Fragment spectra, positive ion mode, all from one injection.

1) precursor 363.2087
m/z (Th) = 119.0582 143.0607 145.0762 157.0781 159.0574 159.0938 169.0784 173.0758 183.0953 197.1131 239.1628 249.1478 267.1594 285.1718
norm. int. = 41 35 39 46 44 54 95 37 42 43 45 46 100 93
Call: By mass alone: 145.0762 C9H9N2+, 143.0607 C9H7N2+. Retention time: 3.4 min.

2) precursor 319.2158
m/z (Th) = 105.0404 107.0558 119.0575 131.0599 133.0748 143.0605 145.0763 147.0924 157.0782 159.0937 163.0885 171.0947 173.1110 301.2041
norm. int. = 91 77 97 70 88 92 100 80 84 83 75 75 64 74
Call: Mass differences fit H2O to 301.2041. By mass alone: 145.0763 C9H9N2+, 143.0605 C9H7N2+, 131.0599 C8H7N2+. Retention time: 4.8 min.

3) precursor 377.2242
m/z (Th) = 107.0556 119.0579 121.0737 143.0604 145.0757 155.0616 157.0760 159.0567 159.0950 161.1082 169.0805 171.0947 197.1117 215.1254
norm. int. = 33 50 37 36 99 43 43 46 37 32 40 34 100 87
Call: By mass alone: 157.0760 C10H9N2+, 145.0757 C9H9N2+, 143.0604 C9H7N2+. Retention time: 1.6 min.

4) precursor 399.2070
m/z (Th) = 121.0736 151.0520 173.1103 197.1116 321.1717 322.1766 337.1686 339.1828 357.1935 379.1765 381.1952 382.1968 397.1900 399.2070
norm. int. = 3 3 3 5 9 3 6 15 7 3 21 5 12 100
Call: Mass differences fit H2O to 381.1952. Retention time: 3.9 min.

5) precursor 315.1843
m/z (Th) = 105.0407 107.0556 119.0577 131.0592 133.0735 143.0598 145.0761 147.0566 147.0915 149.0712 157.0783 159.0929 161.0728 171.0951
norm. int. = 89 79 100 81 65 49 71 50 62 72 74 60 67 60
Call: By mass alone: 147.0915 C9H11N2+, 145.0761 C9H9N2+. Retention time: 3.7 min.

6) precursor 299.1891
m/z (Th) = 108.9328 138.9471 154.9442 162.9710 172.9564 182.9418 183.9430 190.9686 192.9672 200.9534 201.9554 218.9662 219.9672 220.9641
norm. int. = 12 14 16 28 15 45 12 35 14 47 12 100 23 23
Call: Likely inorganic or metal-containing ion. (p = 0.80). Retention time: 0.2 min.

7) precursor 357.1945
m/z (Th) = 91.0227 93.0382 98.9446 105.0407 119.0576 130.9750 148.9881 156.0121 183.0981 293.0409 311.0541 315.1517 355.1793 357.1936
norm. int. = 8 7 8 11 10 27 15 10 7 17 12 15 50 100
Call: No annotation. Retention time: 4.4 min.

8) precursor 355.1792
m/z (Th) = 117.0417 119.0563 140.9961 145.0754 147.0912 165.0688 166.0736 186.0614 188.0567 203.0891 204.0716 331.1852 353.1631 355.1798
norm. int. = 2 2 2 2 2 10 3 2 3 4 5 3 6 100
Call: By mass alone: 147.0912 C9H11N2+. Retention time: 4.7 min.

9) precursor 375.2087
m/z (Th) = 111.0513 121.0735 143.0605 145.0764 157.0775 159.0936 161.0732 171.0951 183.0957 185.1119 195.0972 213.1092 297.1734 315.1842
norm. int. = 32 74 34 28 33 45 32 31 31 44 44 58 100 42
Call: By mass alone: 145.0764 C9H9N2+, 143.0605 C9H7N2+. Retention time: 4.1 min.

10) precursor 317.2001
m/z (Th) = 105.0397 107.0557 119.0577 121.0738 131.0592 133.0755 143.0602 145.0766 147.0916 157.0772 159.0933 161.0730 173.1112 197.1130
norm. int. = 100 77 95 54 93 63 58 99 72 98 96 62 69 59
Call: By mass alone: 147.0916 C9H11N2+, 143.0602 C9H7N2+, 133.0755 C8H9N2+. Retention time: 3.3 min.

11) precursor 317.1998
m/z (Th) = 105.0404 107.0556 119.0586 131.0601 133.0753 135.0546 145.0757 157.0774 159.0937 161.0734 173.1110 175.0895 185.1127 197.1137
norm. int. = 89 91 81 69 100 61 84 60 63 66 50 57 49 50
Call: By mass alone: 145.0757 C9H9N2+, 131.0601 C8H7N2+. Retention time: 1.4 min.

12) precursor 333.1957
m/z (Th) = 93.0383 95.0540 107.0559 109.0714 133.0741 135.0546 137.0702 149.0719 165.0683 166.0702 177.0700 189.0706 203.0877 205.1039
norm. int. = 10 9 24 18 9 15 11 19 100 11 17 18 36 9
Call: No annotation. Retention time: 4.7 min.

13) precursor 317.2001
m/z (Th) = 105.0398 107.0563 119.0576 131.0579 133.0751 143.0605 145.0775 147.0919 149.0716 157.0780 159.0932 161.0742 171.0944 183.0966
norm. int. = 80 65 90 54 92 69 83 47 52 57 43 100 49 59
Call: By mass alone: 147.0919 C9H11N2+, 143.0605 C9H7N2+. Retention time: 2.0 min.

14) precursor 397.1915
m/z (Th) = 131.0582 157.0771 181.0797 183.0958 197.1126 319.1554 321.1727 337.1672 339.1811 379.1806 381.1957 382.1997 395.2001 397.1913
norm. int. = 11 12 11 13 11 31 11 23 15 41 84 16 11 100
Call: Mass differences fit H2O to 379.1806. Retention time: 3.8 min.

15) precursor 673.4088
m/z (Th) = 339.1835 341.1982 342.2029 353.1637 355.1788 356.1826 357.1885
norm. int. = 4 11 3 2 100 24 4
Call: Tentative composition C40H58NaO7+. Another ion of the same compound would help confirm this. Some main peaks are unassigned, so the spectrum may be mixed. Retention time: 4.8 min.

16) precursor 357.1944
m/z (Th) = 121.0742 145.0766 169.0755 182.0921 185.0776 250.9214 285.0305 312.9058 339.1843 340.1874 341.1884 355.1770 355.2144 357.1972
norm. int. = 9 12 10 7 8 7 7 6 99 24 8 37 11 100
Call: Ranked ion formulas (unconfirmed): C17H30N2O4P+ (29% of fragment height). The first would be C17H29N2O4P as [M+H]+. If C17H30N2O4P+: assigned ions: 339.1843 C17H28N2O3P+, 169.0755 C11H9N2+, 145.0766 C9H9N2+. Mass differences fit H2O to 339.1843. Retention time: 1.7 min.

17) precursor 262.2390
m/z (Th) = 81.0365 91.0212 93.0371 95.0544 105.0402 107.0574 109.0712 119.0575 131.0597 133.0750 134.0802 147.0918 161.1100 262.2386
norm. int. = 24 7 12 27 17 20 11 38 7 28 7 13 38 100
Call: Not annotated. Retention time: 3.4 min.

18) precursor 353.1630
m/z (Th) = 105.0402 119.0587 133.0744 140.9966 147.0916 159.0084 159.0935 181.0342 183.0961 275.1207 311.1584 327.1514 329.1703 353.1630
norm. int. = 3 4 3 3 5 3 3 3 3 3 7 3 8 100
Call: By mass alone: 147.0916 C9H11N2+. Retention time: 4.4 min.

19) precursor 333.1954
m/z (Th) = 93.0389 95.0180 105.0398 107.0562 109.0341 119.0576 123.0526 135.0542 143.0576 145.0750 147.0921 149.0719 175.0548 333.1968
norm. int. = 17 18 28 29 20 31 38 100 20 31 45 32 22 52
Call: By mass alone: 147.0921 C9H11N2+. Retention time: 2.8 min.

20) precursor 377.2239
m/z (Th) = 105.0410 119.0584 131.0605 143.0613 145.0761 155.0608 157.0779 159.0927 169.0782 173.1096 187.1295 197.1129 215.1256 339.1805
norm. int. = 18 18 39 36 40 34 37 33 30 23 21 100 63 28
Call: By mass alone: 155.0608 C10H7N2+, 145.0761 C9H9N2+, 131.0605 C8H7N2+. Retention time: 2.1 min.

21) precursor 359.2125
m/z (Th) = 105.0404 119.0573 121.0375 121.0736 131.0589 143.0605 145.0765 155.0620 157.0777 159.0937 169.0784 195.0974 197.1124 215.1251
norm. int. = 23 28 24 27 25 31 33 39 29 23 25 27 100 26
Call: By mass alone: 145.0765 C9H9N2+, 143.0605 C9H7N2+. Retention time: 3.8 min.

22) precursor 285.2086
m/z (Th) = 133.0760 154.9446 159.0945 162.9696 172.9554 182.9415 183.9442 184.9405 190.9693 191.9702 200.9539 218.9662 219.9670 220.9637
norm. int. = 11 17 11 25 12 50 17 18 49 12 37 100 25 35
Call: Likely inorganic or metal-containing ion. (p = 0.80). Retention time: 0.2 min.

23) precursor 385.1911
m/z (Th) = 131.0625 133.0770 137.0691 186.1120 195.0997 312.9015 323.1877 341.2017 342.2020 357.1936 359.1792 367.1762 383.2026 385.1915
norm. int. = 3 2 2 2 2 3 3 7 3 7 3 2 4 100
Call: Mass differences fit CO2 to 341.2017. Retention time: 3.5 min.

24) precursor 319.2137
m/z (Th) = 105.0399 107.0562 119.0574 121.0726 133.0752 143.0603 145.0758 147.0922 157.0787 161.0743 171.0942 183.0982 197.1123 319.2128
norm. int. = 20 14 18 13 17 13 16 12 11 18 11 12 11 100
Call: By mass alone: 145.0758 C9H9N2+, 143.0603 C9H7N2+. Retention time: 3.9 min.

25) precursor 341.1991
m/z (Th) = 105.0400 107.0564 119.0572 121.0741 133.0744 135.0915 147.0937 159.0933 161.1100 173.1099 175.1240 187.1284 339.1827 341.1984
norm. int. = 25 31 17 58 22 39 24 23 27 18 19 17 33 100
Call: By mass alone: 135.0915 C8H11N2+. Retention time: 4.8 min.

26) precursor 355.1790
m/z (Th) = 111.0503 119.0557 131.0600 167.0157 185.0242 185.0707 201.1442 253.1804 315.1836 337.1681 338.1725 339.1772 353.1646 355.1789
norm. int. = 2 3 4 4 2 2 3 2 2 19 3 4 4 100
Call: Ranked ion formulas (unconfirmed): C17H28N2O4P+ (41% of fragment height); C18H28ClN2O3+ (41% of fragment height). Mass differences fit H2O to 337.1681. By mass alone: 131.0600 C8H7N2+. Retention time: 2.9 min.

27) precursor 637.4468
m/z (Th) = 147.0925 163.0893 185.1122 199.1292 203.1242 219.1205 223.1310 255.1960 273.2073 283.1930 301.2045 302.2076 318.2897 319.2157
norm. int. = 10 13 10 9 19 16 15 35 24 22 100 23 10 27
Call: Tentative composition C40H61O6+. Some main peaks are unassigned, so the spectrum may be mixed. Retention time: 4.7 min.

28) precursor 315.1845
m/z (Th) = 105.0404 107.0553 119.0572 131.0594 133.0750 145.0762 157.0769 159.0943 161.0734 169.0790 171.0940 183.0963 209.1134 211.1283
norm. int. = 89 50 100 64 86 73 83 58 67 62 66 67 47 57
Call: By mass alone: 145.0762 C9H9N2+. Retention time: 0.6 min.

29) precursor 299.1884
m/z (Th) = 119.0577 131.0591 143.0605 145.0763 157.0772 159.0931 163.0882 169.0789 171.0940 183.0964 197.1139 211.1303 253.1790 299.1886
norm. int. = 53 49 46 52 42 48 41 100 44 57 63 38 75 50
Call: By mass alone: 145.0763 C9H9N2+, 143.0605 C9H7N2+. Retention time: 4.1 min.

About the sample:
Species: Lobophytum sp.
Instrument: maXis
Sample metadata: material: soft coral extract
Project: Soft Coral Lobophytum in Sabang Island 2020
Accession: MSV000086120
